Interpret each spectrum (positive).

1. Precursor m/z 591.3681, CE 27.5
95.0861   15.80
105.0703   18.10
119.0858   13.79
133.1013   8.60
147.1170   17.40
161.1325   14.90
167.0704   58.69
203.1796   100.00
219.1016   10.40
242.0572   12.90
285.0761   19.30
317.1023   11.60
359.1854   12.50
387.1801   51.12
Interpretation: Tentative formulas, best first: C37H51O6+ (91% of fragment height). Under C37H51O6+: main product ions: 387.1801 C22H27O6+, 359.1854 C21H27O5+, 317.1023 C17H17O6+, 285.0761 C16H13O5+, 219.1016 C13H15O3+, 203.1796 C15H23+, 167.0704 C9H11O3+, 161.1325 C12H17+, 147.1170 C11H15+, 133.1013 C10H13+, 119.0858 C9H11+, 105.0703 C8H9+, 95.0861 C7H11+.

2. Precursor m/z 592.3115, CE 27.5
81.0707   21.90 <C6H9+>
85.0655   28.81 <C5H9O+>
109.0650   23.60 <C7H9O+>
143.0859   21.11 <C11H11+>
169.1019   23.21 <C13H13+>
421.2369   61.08
427.2491   20.80 <C26H35O5+>
435.2517   36.21
439.2489   100.00 <C27H35O5+>
451.2485   26.00 <C28H35O5+>
455.2430   29.71 <C27H35O6+>
469.2596   39.89 <C28H37O6+>
497.2534   46.09 <C29H37O7+ loss of C2H9NO3>
515.2645   70.41 <C29H39O8+ loss of C2H7NO2>
Interpretation: Ion formula probably C31H46NO10+. (p = 0.60).

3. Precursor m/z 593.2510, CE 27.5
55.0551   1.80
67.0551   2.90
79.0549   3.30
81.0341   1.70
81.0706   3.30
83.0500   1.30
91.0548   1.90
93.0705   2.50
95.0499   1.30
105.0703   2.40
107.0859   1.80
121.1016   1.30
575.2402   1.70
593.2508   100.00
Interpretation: Precursor loses H2O to 575.2402. Small ions: 121.1016 C9H13+, 107.0859 C8H11+, 105.0703 C8H9+, 93.0705 C7H9+, 91.0548 C7H7+, 81.0341 C5H5O+, 79.0549 C6H7+.

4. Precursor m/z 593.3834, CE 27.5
81.0705   7.40 <C6H9+>
95.0861   12.81 <C7H11+>
105.0703   20.50 <C8H9+>
107.0859   8.10 <C8H11+>
119.0857   16.10 <C9H11+>
121.1014   15.10 <C9H13+>
133.1013   19.40 <C10H13+>
147.1169   16.80 <C11H15+>
161.1324   17.10 <C12H17+>
167.0702   14.79 <C9H11O3+>
189.1639   7.90 <C14H21+>
203.1794   100.00 <C15H23+>
204.1862   11.60
533.2547   15.41
Interpretation: Ion formula probably C37H53O6+. (p = 0.63).
Candidates for C37H52O6 [M+H]+, with the chance of each: COC(=O)C12CCC(C)(C)CC1C1=CCC3C4(C)CC(=COC5C=C(C)C(=O)O5)C(=O)C(C)(C)C4CCC3(C)C1(C)CC2 (7%) | COC(=O)C12CCC(C)C(C)C1C1=CCC3C4(C)CC(=COC5C=C(C)C(=O)O5)C(=O)C(C)(C)C4CCC3(C)C1(C)CC2 (5%) | other (88%)

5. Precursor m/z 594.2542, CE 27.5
79.0549   11.60 <C6H7+>
81.0705   61.28 <C6H9+>
109.0651   21.30 <C7H9O+>
137.0597   87.70 <C8H9O2+>
187.1117   12.70 <C13H15O+>
449.1955   15.50 <C27H29O6+>
469.1862   15.60 <C26H29O8+>
495.2012   13.70 <C28H31O8+ loss of CH9NO4>
513.2113   23.50 <C28H33O9+ loss of CH7NO3>
523.1961   12.90 <C29H31O9+ loss of H9NO3>
541.2067   100.00 <C29H33O10+ loss of 2 H2O + NH3>
559.2177   16.60 <C29H35O11+ loss of H2O + NH3>
577.2281   12.60 <C29H37O12+ loss of NH3>
594.2535   23.71 <precursor>
Interpretation: Ion formula probably C29H40NO12+. (p = 0.84).

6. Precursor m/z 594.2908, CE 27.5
69.0343   30.10 <C4H5O+>
81.0705   14.60 <C6H9+>
95.0863   15.70 <C7H11+>
109.0653   14.10 <C7H9O+>
123.0808   15.60 <C8H11O+>
137.0598   23.30 <C8H9O2+>
139.0752   19.60 <C8H11O2+>
403.1906   13.70
421.2011   47.29
439.2117   100.00
463.2134   18.10 <C28H31O6+>
481.2225   34.91 <C28H33O7+>
499.2328   33.91 <C28H35O8+ loss of C2H9NO3>
513.2129   14.90 <C28H33O9+ loss of C2H11NO2>
Interpretation: Ion C30H44NO11+, likely [M+NH4]+ of C30H40O11; structure open. (p = 0.79).

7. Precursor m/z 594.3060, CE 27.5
69.0328   9.30 <C4H5O+>
103.0547   45.70 <C8H7+>
131.0493   100.00 <C9H7O+>
313.1084   6.20 <C18H17O5+>
323.1277   8.10 <C20H19O4+>
332.1265   7.60
337.1432   14.10 <C21H21O4+>
338.1508   7.10
355.1540   8.60 <C21H23O5+>
369.1697   18.80 <C22H25O5+>
370.1772   17.40 <C22H26O5+•>
401.1959   83.40 <C23H29O6+>
402.1981   6.80
531.2372   23.00 <C32H35O7+ loss of C2H9NO>
Interpretation: Ion formula probably C34H44NO8+. (p = 0.65).

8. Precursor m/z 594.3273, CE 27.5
81.0706   13.00 <C6H9+>
85.0655   12.70 <C5H9O+>
95.0861   18.01 <C7H11+>
109.0652   21.80 <C7H9O+>
227.1433   13.31 <C16H19O+>
281.1540   14.70 <C19H21O2+>
405.2428   38.40
423.2534   100.00
424.2572   14.40
435.2551   12.50 <C28H35O4+>
453.2647   13.10 <C28H37O5+>
463.2473   12.70 <C29H35O5+>
481.2584   30.91 <C29H37O6+>
499.2692   50.59 <C29H39O7+ loss of C2H9NO3>
Interpretation: Ion formula probably C31H48NO10+. (p = 0.83).

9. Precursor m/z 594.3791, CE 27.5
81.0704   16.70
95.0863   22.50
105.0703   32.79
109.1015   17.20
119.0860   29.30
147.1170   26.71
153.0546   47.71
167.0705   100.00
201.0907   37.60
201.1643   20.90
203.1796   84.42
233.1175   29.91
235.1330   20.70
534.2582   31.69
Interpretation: Tentative formulas, best first: C36H52NO6+ (81% of fragment height). Under C36H52NO6+: peaks explained: 235.1330 C14H19O3+, 233.1175 C14H17O3+, 203.1796 C15H23+, 201.1643 C15H21+, 201.0907 C13H13O2+, 167.0705 C9H11O3+, 153.0546 C8H9O3+, 147.1170 C11H15+, 119.0860 C9H11+, 109.1015 C8H13+, 105.0703 C8H9+, 95.0863 C7H11+, 81.0704 C6H9+.

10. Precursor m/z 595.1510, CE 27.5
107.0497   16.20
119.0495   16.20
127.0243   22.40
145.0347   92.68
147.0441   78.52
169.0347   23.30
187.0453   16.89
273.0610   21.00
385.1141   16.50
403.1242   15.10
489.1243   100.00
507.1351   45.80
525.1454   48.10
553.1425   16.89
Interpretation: Precursor loses C2H2O to 553.1425. Small ions: 107.0497 C7H7O+.

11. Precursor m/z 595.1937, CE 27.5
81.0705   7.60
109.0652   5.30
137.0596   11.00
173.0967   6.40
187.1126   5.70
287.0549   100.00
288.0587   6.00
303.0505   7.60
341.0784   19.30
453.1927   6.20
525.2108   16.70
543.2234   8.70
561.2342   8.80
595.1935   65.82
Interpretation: Small ions: 109.0652 C7H9O+, 81.0705 C6H9+.

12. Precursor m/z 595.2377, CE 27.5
81.0706   77.49 <C6H9+>
109.0652   31.59 <C7H9O+>
129.0702   19.10 <C10H9+>
137.0598   90.48 <C8H9O2+>
143.0854   22.50 <C11H11+>
155.0854   19.30 <C12H11+>
449.1972   24.00 <C27H29O6+>
495.2012   20.30 <C28H31O8+>
513.2133   24.90 <C28H33O9+ loss of CH6O4>
523.1962   28.39 <C29H31O9+ loss of H8O4>
541.2068   100.00 <C29H33O10+ loss of 3 H2O>
542.2117   42.60
559.2163   34.20
560.2208   32.50
Interpretation: Ion formula probably C29H39O13+. (p = 0.58).

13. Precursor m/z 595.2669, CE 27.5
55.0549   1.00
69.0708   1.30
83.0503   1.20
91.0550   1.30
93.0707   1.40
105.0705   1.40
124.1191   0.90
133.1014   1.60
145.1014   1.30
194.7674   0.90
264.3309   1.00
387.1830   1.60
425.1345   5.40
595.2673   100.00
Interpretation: Small ions: 145.1014 C11H13+, 133.1014 C10H13+, 105.0705 C8H9+.

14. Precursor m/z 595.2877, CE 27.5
67.0551   33.30 <C5H7+>
74.0972   10.90
79.0550   16.80 <C6H7+>
81.0342   12.50 <C5H5O+>
81.0706   29.30 <C6H9+>
91.0549   11.60 <C7H7+>
93.0705   18.90 <C7H9+>
95.0861   23.30 <C7H11+>
98.9846   29.59 <H4O4P+>
107.0860   11.00 <C8H11+>
109.0291   8.10 <C6H5O2+>
109.1016   9.10 <C8H13+>
261.0369   9.90 <C6H14O9P+>
335.2581   100.00 <C21H35O3+>
Interpretation: Likely the lipid LPI 18:3 (C27H47O12P, [M+H]+). (p = 0.70).

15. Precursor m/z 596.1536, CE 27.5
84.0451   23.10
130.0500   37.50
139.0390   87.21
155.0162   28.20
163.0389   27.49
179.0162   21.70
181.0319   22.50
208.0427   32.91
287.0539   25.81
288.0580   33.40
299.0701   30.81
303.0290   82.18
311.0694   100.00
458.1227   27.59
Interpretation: Small ions: 139.0390 C7H7O3+, 130.0500 C5H8NO3+.

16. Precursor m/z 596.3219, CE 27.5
249.0910   4.10 <C17H13O2+>
263.1068   6.20 <C18H15O2+>
265.0862   7.00 <C17H13O3+>
277.0862   7.30 <C18H13O3+>
280.1090   8.60
295.1326   9.20 <C19H19O3+>
309.1125   7.50 <C19H17O4+>
323.1272   7.30
324.1353   7.50
355.1540   100.00 <C21H23O5+>
356.1588   11.50
387.1801   13.40 <C22H27O6+>
Interpretation: Ion formula probably C34H46NO8+. (p = 0.58).

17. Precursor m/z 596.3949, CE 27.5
81.0706   34.69 <C6H9+>
91.0546   22.00 <C7H7+>
93.0703   29.49 <C7H9+>
95.0861   38.11 <C7H11+>
105.0704   24.10 <C8H9+>
107.0858   29.71 <C8H11+>
119.0857   24.60 <C9H11+>
145.1013   25.29 <C11H13+>
157.1011   25.00 <C12H13+>
209.1333   23.71 <C16H17+>
223.1490   22.60 <C17H19+>
403.2635   72.80 <C28H35O2+>
445.2731   38.89
463.2846   100.00 <C30H39O4+>
Interpretation: Ion formula probably C36H54NO6+. (p = 0.58).

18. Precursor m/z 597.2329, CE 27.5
55.0551   67.09 <C4H7+>
83.0498   87.89 <C5H7O+>
191.0338   60.69 <C10H7O4+>
209.1172   61.82 <C12H17O3+>
243.0647   13.50 <C14H11O4+>
307.0966   13.90 <C19H15O4+>
332.0672   12.30
335.0908   15.41
347.0912   20.90 <C21H15O5+>
353.1021   18.60 <C20H17O6+>
365.1019   66.99 <C21H17O6+>
379.1174   27.49 <C22H19O6+>
397.1280   100.00 <C22H21O7+>
415.1387   16.89 <C22H23O8+>
Interpretation: Ion C32H37O11+, likely [M+H]+ of C32H36O11; structure open. (p = 0.74).

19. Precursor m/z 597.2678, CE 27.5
55.0551   23.21 <C4H7+>
81.0707   8.50 <C6H9+>
83.0498   29.81 <C5H7O+>
137.0598   9.50 <C8H9O2+>
263.1071   5.70 <C18H15O2+>
303.1385   6.00 <C21H19O2+>
401.1754   6.30
419.1855   41.41
437.1960   26.10 <C26H29O6+>
479.2068   7.40 <C28H31O7+>
519.2350   6.70 <C29H36NaO7+ loss of C2H6O3>
537.2459   100.00 <C29H38NaO8+ loss of C2H4O2>
538.2503   11.60
597.2672   67.58 <precursor>
Interpretation: Ion formula probably C31H42NaO10+. (p = 0.58).

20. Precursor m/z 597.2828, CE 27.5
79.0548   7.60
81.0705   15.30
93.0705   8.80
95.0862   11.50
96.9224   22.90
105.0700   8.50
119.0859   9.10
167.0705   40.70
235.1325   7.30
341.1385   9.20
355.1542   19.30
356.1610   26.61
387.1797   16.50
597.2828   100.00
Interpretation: Small ions: 119.0859 C9H11+, 105.0700 C8H9+, 93.0705 C7H9+, 81.0705 C6H9+, 79.0548 C6H7+.

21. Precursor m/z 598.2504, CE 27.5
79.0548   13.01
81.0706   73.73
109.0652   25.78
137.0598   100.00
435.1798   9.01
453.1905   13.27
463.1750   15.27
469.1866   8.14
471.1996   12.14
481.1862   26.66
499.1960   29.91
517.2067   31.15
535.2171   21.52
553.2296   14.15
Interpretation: Precursor loses CH3NO to 553.2296. Small ions: 109.0652 C7H9O+, 79.0548 C6H7+.

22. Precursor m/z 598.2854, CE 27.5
69.0215   6.80
313.1073   6.20 <C18H17O5+>
317.1024   4.70 <C17H17O6+>
323.1275   10.30 <C20H19O4+>
328.1302   5.00
332.1253   11.30 <C18H20O6+•>
338.1514   7.40
339.1588   5.90
355.1542   10.00
369.1702   13.70
370.1771   24.60 <C22H26O5+•>
401.1958   100.00 <C23H29O6+>
402.1993   8.40
563.2487   16.00 <C29H39O11+ loss of H2O + NH3>
Interpretation: [M+NH4]+ of C29H40O12; a weak lead is COc1cc2c(c(OC)c1OC)-c1c(cc(OC3OC(CO)C(O)C(O)C3O)c(OC)c1OC)CC(C)(O)C(C)C2 or something close to it. (p = 0.50).
Candidates for C29H40O12 [M+NH4]+, with the chance of each: COc1cc2c(c(OC)c1OC)-c1c(cc(OC3OC(CO)C(O)C(O)C3O)c(OC)c1OC)CC(C)(O)C(C)C2 (10%) | other (90%)

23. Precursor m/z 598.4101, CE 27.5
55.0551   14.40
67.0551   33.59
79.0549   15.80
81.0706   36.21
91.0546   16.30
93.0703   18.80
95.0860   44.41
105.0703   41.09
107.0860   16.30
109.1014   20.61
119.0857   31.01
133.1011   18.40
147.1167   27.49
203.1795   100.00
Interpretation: Tentative formulas, best first: C36H56NO6+ (73% of fragment height). Under C36H56NO6+: assigned ions: 203.1795 C15H23+, 147.1167 C11H15+, 133.1011 C10H13+, 119.0857 C9H11+, 109.1014 C8H13+, 107.0860 C8H11+, 105.0703 C8H9+, 95.0860 C7H11+, 93.0703 C7H9+, 91.0546 C7H7+, 81.0706 C6H9+, 79.0549 C6H7+, 67.0551 C5H7+, 55.0551 C4H7+.

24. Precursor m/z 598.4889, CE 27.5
57.0708   32.91 <C4H9+>
69.0707   5.20 <C5H9+>
71.0863   30.59 <C5H11+>
73.0657   7.70 <C4H9O+>
85.1019   15.50 <C6H13+>
87.0446   5.90 <C4H7O2+>
89.0603   100.00
97.1016   6.00 <C7H13+>
117.0912   5.60 <C6H13O2+>
133.0860   53.81
177.1122   20.00
299.2946   5.30 <C19H39O2+>
371.2265   5.30
581.4597   5.30
Interpretation: [M+NH4]+ of C31H64O9; a weak lead is CCCCCCCCCCCCCCCOCCOCCOCCOCCOCCOCCOCCOCCO or something close to it. Likely class: Organooxygen compounds. (p = 0.63).
Candidates for C31H64O9 [M+NH4]+, with the chance of each: CCCCCCCCCCCCCCCOCCOCCOCCOCCOCCOCCOCCOCCO (63%) | other (37%)

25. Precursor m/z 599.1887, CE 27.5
289.0829   0.70
317.0789   0.80 <C18H14NaO4+>
379.0801   0.70 <C19H16NaO7+>
433.1272   0.50 <C23H22NaO7+>
466.1236   0.60 <C23H23NaO9+•>
571.1949   1.20 <C31H32NaO9+ loss of CO>
599.1886   100.00 <precursor>
Interpretation: Ion formula probably C32H32NaO10+. (p = 0.70).

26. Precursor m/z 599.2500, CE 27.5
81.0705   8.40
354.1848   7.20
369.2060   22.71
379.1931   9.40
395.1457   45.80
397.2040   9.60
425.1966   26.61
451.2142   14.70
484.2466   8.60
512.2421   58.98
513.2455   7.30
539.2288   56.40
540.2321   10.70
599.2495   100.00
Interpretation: Precursor loses C2H4O2 to 539.2288. Small ions: 81.0705 C6H9+.

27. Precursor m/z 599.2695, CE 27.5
69.0343   27.39 <C4H5O+>
91.0548   9.30 <C7H7+>
93.0706   8.80 <C7H9+>
135.0806   11.00 <C9H11O+>
139.0756   27.39 <C8H11O2+>
149.0962   11.10 <C10H13O+>
195.1013   20.80 <C11H15O3+>
509.2172   8.00 <C29H33O8+ loss of H10O5>
527.2277   37.79 <C29H35O9+ loss of H8O4>
528.2319   13.70
545.2384   100.00 <C29H37O10+ loss of 3 H2O>
546.2414   35.69
563.2507   14.20 <C29H39O11+ loss of 2 H2O>
564.2530   19.70
Interpretation: Ion formula probably C29H43O13+. (p = 0.77).

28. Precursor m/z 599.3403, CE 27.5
67.0550   2.60 <C5H7+>
79.0548   2.30 <C6H7+>
81.0341   1.60 <C5H5O+>
81.0706   2.50 <C6H9+>
91.0548   2.40 <C7H7+>
93.0706   1.60 <C7H9+>
105.0703   2.00 <C8H9+>
107.0860   1.80 <C8H11+>
121.1015   2.30 <C9H13+>
131.0856   1.40 <C10H11+>
149.0959   1.60 <C10H13O+>
283.1516   15.00 <C13H24NaO5+>
339.1774   9.10 <C16H28NaO6+>
599.3404   100.00 <precursor>
Interpretation: Ion formula probably C29H52NaO11+. (p = 0.59).

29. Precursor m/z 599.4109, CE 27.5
81.0706   14.00 <C6H9+>
91.0548   14.70 <C7H7+>
93.0704   20.50 <C7H9+>
105.0703   23.00 <C8H9+>
119.0858   26.49 <C9H11+>
137.0962   12.81 <C9H13O+>
145.1012   16.50 <C11H13+>
147.0804   25.00 <C10H11O+>
157.1013   15.50 <C12H13+>
165.0911   47.71 <C10H13O2+>
203.1432   16.80 <C14H19O+>
221.1535   100.00 <C14H21O2+>
247.1694   16.89 <C16H23O2+>
599.4090   50.29 <precursor>
Interpretation: Ion formula probably C40H55O4+. (p = 0.81).

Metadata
Study organism: Schisandra chinensis
Mass spectrometer: Q Exactive
Study: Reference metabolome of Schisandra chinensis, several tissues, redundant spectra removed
